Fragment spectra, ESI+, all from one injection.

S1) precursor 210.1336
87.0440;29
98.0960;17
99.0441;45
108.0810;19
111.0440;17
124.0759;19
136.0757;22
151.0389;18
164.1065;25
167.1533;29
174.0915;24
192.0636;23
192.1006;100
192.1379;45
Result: Ion formula probably C8H20NO5+. This spectrum alone may not be enough to confirm it. Retention 1.1 min.

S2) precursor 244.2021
83.0856;3 = C6H11+
100.0757;2
100.1122;67 = C6H14N+
111.0442;1
114.0915;9 = C6H12NO+
117.1387;4 = C6H17N2+
128.0706;4 = C6H10NO2+
131.1180;5 = C6H15N2O+
156.0765;2
157.0976;2
199.1070;2
209.1651;24 = C12H21N2O+ (loss of H2O + NH3)
227.1757;25 = C12H23N2O2+ (loss of NH3)
244.2022;100 = C12H26N3O2+ (precursor)
Result: Tentatively N'-(6-aminohexyl)hexanediamide, NCCCCCCNC(=O)CCCCC(N)=O (C12H25N3O2, [M+H]+). Retention 1.1 min.
Chance of each structure for C12H25N3O2 [M+H]+: N'-(6-aminohexyl)hexanediamide, NCCCCCCNC(=O)CCCCC(N)=O (0.52); not listed (0.48)

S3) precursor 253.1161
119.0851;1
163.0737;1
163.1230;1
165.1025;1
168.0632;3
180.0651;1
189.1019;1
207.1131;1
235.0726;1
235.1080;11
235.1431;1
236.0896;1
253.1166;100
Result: Likely formula C10H18N2O4 ([M+Na]+, ion C10H18N2NaO4+). Retention 1.5 min.

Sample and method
MS platform: Q Exactive
Run type: blank
Study: Moorea2021 Diel PearlJam Recharge
